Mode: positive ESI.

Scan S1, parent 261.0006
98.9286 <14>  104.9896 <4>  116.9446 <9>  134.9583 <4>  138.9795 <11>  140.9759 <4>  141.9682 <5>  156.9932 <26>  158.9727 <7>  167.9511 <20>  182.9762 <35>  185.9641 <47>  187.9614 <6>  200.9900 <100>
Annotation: Reads as inorganic or metal-containing ion. Confidence 0.80. Eluted at 2.3 min.

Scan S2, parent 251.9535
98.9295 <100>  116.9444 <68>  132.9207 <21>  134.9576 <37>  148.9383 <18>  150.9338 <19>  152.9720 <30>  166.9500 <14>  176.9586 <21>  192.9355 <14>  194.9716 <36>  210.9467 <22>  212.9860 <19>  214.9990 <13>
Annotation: Reads as inorganic or metal-containing ion. Confidence 0.80. Eluted at 2.3 min.

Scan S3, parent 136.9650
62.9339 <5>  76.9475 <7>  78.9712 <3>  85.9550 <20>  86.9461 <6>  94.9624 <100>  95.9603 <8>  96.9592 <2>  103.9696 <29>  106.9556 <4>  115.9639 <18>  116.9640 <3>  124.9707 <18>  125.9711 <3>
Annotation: Reads as inorganic or metal-containing ion. Confidence 0.80. Eluted at 2.4 min.

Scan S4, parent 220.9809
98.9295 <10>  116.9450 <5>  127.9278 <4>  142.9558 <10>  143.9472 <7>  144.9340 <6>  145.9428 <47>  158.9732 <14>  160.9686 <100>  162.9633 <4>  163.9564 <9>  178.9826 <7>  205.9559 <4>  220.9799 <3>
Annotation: Reads as inorganic or metal-containing ion. Confidence 0.80. Eluted at 2.5 min.

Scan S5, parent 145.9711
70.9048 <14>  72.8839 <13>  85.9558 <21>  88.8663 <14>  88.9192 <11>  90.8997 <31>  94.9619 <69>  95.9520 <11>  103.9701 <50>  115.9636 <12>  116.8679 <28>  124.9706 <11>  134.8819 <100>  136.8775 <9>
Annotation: Reads as inorganic or metal-containing ion. Confidence 0.80. Eluted at 2.6 min.

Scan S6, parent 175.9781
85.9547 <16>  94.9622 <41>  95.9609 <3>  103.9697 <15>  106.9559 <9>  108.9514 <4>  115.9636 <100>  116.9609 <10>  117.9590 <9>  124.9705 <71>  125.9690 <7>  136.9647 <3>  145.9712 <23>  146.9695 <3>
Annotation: Reads as inorganic or metal-containing ion. Confidence 0.80. Eluted at 2.6 min.

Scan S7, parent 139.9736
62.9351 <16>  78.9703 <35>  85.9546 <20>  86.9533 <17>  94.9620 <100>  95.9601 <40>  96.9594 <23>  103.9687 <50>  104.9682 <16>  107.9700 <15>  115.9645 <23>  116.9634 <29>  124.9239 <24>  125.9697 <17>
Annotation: Reads as inorganic or metal-containing ion. Confidence 0.80. Eluted at 2.7 min.

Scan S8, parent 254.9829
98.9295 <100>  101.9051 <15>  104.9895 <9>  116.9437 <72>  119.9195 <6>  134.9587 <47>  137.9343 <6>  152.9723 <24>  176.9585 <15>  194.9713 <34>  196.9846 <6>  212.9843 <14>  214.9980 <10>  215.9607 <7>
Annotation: Reads as inorganic or metal-containing ion. Confidence 0.80. Eluted at 2.8 min.

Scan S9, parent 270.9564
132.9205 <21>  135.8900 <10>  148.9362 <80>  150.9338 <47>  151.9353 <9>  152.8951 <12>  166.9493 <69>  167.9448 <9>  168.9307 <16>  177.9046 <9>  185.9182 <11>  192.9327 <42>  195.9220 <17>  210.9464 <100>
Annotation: Reads as inorganic or metal-containing ion. Confidence 0.80. Eluted at 2.9 min.

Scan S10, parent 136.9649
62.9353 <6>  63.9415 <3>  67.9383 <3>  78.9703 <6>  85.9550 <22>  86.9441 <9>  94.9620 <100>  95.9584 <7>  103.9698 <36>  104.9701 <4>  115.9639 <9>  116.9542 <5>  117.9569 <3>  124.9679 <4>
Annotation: Reads as inorganic or metal-containing ion. Confidence 0.80. Eluted at 2.9 min.

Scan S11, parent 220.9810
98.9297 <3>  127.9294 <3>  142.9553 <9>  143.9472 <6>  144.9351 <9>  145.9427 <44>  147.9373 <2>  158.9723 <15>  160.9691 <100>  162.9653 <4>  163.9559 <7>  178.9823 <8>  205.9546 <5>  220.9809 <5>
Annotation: Reads as inorganic or metal-containing ion. Confidence 0.80. Eluted at 3.0 min.

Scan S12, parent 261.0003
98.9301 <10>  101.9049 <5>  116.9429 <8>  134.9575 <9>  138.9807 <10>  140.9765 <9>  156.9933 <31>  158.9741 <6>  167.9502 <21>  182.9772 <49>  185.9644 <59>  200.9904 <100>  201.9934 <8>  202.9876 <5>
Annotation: Reads as inorganic or metal-containing ion. Confidence 0.80. Eluted at 3.1 min.

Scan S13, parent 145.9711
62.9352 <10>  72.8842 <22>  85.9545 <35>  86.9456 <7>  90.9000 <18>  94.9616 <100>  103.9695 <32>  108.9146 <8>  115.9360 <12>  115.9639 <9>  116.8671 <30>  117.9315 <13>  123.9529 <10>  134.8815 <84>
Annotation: Reads as inorganic or metal-containing ion. Confidence 0.80. Eluted at 3.1 min.

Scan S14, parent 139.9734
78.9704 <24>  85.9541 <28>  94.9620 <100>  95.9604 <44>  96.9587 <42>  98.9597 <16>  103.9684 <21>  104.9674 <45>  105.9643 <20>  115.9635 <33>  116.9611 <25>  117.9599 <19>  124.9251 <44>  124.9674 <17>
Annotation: Reads as inorganic or metal-containing ion. Confidence 0.80. Eluted at 3.2 min.

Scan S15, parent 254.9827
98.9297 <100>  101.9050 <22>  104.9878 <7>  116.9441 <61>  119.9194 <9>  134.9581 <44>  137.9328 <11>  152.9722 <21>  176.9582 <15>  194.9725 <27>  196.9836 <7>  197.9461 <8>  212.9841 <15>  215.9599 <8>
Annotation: Reads as inorganic or metal-containing ion. Confidence 0.80. Eluted at 3.4 min.

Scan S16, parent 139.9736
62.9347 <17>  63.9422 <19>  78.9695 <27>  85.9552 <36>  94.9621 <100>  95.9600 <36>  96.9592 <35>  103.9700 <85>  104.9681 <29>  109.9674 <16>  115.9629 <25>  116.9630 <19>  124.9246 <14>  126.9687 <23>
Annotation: Reads as inorganic or metal-containing ion. Confidence 0.80. Eluted at 3.5 min.

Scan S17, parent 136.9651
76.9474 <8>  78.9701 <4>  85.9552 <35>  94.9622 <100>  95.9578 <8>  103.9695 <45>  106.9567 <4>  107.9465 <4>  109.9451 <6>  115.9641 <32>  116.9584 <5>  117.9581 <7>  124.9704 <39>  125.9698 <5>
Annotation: Reads as inorganic or metal-containing ion. Confidence 0.80. Eluted at 3.6 min.

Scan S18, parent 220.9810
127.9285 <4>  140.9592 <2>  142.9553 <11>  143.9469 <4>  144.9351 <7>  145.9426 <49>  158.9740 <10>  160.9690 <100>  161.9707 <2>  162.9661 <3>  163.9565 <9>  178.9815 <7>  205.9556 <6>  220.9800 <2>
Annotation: Reads as inorganic or metal-containing ion. Confidence 0.80. Eluted at 3.7 min.

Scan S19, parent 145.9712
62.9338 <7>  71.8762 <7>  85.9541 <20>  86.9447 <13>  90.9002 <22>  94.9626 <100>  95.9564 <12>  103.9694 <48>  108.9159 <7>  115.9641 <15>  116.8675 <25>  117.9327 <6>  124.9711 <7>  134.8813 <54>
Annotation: Reads as inorganic or metal-containing ion. Confidence 0.80. Eluted at 3.9 min.

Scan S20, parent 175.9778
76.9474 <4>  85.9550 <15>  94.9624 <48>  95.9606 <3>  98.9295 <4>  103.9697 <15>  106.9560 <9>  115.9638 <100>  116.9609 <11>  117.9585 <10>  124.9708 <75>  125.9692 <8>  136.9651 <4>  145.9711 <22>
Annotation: Reads as inorganic or metal-containing ion. Confidence 0.80. Eluted at 3.9 min.

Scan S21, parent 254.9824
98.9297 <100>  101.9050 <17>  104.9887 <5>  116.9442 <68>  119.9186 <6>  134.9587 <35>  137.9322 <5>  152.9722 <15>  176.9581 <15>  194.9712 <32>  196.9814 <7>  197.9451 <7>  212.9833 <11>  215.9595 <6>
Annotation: Reads as inorganic or metal-containing ion. Confidence 0.80. Eluted at 3.9 min.

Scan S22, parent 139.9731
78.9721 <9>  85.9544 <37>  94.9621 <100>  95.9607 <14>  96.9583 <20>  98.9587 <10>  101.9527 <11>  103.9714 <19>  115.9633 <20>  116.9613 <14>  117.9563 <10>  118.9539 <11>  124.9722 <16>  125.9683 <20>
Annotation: Reads as inorganic or metal-containing ion. Confidence 0.80. Eluted at 3.9 min.

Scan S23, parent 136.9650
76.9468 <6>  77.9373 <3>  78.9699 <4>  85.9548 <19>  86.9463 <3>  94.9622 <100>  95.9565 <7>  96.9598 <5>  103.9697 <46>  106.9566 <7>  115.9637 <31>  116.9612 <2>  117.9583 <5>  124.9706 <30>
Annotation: Reads as inorganic or metal-containing ion. Confidence 0.80. Eluted at 4.3 min.

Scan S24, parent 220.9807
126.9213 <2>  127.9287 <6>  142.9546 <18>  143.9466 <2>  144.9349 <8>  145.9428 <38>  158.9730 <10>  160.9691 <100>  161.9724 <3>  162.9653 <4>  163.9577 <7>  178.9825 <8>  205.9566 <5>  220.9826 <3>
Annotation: Reads as inorganic or metal-containing ion. Confidence 0.80. Eluted at 4.3 min.

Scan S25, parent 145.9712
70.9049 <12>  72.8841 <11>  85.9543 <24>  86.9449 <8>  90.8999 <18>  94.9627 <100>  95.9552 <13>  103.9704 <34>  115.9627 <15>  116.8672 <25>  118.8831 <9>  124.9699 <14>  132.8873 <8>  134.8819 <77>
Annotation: Reads as inorganic or metal-containing ion. Confidence 0.80. Eluted at 4.4 min.

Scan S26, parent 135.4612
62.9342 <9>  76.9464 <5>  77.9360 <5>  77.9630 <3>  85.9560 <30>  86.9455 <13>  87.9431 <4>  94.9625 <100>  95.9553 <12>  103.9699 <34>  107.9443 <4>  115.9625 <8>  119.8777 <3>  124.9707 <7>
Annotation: Reads as inorganic or metal-containing ion. This scan alone may not settle the call. Confidence 0.58. Eluted at 4.7 min.

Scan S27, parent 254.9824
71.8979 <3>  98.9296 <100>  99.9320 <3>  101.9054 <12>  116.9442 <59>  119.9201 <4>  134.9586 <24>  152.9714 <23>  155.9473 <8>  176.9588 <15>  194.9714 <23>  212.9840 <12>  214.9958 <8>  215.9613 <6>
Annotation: Reads as inorganic or metal-containing ion. Confidence 0.80. Eluted at 4.7 min.

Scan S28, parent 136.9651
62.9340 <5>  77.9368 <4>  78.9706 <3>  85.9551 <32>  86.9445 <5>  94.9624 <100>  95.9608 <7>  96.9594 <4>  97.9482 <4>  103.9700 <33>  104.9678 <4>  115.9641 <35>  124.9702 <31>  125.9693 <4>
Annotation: Reads as inorganic or metal-containing ion. Confidence 0.80. Eluted at 4.8 min.

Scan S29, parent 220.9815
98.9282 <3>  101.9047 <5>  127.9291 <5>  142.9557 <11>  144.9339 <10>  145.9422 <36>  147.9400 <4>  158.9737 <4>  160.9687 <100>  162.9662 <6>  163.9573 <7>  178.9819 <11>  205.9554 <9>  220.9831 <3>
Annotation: Reads as inorganic or metal-containing ion. Confidence 0.80. Eluted at 4.9 min.

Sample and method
Instrument: impact HD
Sample metadata: time: 48 h; extract: 50% methanol-water; run type: medium control; setting: anaerobic; treatment: coffee extract; medium: diluted BHI
Dataset: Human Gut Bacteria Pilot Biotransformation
